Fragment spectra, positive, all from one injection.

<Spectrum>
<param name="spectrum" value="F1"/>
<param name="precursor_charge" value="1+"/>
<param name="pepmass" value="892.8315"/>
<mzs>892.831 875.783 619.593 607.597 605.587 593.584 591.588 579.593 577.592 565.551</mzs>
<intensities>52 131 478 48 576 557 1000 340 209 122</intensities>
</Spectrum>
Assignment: Composition C56H110NO6+; not identified further. A better scan would help confirm this. Eluted at 4330 s.

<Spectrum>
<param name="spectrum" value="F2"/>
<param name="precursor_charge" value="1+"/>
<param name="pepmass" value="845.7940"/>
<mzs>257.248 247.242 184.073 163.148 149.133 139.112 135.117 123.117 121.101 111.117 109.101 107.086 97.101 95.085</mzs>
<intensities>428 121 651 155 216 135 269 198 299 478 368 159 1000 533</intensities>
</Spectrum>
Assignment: Fragments with one fitting formula: 163.148 C12H19+, 149.133 C11H17+, 139.112 C9H15O+, 135.117 C10H15+, 123.117 C9H15+, 121.101 C9H13+, 111.117 C8H15+, 109.101 C8H13+, 107.086 C8H11+, 97.101 C7H13+, 95.085 C7H11+. Eluted at 4340 s.

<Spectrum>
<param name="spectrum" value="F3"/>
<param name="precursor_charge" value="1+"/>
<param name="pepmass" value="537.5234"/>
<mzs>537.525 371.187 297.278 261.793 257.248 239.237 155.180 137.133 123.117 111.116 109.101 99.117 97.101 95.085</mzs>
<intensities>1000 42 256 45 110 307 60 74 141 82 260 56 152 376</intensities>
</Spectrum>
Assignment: Tentative formulas, best first: C35H69O3+ (score 0.77, explains 66%). The first would be C35H68O3 as [M+H]+. If C35H69O3+: fragments: 297.278 C19H37O2+, 257.248 C16H33O2+, 239.237 C16H31O+, 155.180 C11H23+, 137.133 C10H17+, 123.117 C9H15+, 111.116 C8H15+, 109.101 C8H13+, 99.117 C7H15+, 97.101 C7H13+, 95.085 C7H11+. Eluted at 4342 s.

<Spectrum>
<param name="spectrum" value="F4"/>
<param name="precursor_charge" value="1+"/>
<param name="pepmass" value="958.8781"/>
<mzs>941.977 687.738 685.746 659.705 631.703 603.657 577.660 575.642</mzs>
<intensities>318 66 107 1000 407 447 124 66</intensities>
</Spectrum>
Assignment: Best ion formula, uncertain: C61H116NO6+. A better scan would help confirm this. Eluted at 4347 s.

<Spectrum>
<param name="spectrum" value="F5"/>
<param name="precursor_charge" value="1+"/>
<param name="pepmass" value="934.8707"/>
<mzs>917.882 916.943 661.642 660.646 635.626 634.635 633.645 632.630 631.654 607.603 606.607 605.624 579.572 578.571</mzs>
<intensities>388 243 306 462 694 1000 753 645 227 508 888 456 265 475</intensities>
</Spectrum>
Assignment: Best ion formula, uncertain: C59H114NO6+. What was isolated is the M+2 isotope of that ion. Eluted at 4348 s.

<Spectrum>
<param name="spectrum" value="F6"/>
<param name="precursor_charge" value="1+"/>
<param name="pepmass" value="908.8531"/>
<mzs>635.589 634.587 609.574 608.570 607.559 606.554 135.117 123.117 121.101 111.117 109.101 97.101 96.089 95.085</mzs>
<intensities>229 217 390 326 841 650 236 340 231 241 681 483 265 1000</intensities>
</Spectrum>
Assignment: Best ion formula, uncertain: C57H112NO6+. Eluted at 4348 s.

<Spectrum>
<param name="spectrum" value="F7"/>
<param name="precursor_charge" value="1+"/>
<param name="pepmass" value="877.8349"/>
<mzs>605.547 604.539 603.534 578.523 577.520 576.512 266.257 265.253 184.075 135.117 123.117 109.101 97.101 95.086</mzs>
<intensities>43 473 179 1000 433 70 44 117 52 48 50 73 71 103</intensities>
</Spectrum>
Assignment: Fragments with one fitting formula: 109.101 C8H13+, 97.101 C7H13+, 95.086 C7H11+. Eluted at 4352 s.

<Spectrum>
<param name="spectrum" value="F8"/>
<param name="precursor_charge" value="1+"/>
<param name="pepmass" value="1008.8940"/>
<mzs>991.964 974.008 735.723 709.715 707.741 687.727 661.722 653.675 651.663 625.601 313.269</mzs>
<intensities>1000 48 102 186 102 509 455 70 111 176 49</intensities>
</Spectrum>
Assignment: Best ion formula, uncertain: C65H118NO6+. (p = 0.80). Eluted at 4354 s.
Fragment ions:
735.723: C48H95O4+
707.741: C51H95+
661.722: C46H93O+
651.663: C43H87O3+

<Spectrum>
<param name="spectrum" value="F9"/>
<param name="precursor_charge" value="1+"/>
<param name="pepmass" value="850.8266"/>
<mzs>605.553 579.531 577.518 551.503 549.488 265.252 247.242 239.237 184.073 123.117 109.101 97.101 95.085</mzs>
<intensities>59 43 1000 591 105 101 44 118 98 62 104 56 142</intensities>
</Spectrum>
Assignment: Fragments with one fitting formula: 123.117 C9H15+, 109.101 C8H13+, 97.101 C7H13+, 95.085 C7H11+. Eluted at 4357 s.

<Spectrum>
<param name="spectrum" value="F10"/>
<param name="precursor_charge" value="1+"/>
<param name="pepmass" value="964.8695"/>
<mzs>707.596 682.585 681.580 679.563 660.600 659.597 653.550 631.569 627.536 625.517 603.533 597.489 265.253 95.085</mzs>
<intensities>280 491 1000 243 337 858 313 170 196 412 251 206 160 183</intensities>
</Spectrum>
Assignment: Best ion formula, uncertain: C63H114NO5+. A better scan would help confirm this. (p = 0.73). Eluted at 4357 s.
Fragment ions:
707.596: C47H79O4+
681.580: C45H77O4+
659.597: C43H79O4+
653.550: C43H73O4+
631.569: C44H73NO+•
627.536: C41H71O4+
625.517: C41H69O4+
603.533: C39H71O4+
597.489: C39H65O4+
265.253: C18H33O+
95.085: C7H11+

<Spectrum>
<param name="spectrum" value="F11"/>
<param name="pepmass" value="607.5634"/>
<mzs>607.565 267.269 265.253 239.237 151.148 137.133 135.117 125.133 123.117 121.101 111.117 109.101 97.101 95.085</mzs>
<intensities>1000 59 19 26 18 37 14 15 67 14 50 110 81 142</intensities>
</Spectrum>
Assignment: Composition C39H75O4+; not identified further. (p = 1.00). Eluted at 4359 s.
Fragment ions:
607.565: C39H75O4+ (precursor)
267.269: C18H35O+
265.253: C18H33O+
239.237: C16H31O+
151.148: C11H19+
137.133: C10H17+
135.117: C10H15+
125.133: C9H17+
123.117: C9H15+
121.101: C9H13+
111.117: C8H15+
109.101: C8H13+
97.101: C7H13+
95.085: C7H11+

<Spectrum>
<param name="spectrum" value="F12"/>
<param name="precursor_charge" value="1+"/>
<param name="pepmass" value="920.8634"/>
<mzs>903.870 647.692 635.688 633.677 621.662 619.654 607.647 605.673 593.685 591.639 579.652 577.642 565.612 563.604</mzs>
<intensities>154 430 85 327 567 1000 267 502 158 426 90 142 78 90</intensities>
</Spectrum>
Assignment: Best ion formula, uncertain: C58H114NO6+. Eluted at 4368 s.

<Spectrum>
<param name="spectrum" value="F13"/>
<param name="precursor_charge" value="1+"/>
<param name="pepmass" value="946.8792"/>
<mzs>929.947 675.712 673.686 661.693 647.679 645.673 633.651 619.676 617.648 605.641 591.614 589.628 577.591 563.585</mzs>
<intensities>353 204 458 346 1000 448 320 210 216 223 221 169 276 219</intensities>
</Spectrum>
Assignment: Best ion formula, uncertain: C60H116NO6+. A better scan would help confirm this. Eluted at 4375 s.

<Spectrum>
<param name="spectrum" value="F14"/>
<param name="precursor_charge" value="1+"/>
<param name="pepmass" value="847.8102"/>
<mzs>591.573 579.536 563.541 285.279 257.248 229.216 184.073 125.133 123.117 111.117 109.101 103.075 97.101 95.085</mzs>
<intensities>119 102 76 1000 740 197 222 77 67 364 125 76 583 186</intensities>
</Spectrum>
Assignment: Best ion formula, uncertain: C55H107O5+. Eluted at 4379 s.
Fragment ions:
591.573: C39H75O3+
579.536: C37H71O4+
563.541: C37H71O3+
285.279: C18H37O2+
257.248: C16H33O2+
229.216: C14H29O2+
184.073: C9H12O4+•
125.133: C9H17+
123.117: C9H15+
111.117: C8H15+
109.101: C8H13+
103.075: C5H11O2+
97.101: C7H13+
95.085: C7H11+

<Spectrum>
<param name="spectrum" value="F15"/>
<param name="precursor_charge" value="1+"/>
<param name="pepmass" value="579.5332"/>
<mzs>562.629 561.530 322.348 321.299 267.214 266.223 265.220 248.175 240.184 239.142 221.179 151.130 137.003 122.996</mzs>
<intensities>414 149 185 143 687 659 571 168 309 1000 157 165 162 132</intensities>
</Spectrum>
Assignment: Composition C37H71O4+; not identified further. A better scan would help confirm this. Eluted at 4381 s.

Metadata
Sample origin: Homo sapiens
MS platform: LTQ Orbitrap Velos
Study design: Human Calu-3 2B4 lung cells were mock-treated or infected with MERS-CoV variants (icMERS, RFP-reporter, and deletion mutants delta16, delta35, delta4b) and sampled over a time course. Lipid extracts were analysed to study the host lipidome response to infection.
Run details: time: 3 hours; material: Calu-3 2B4 cells; method: lipidomics, positive mode; treatment: MERS-CoV delta4b mutant infection
Data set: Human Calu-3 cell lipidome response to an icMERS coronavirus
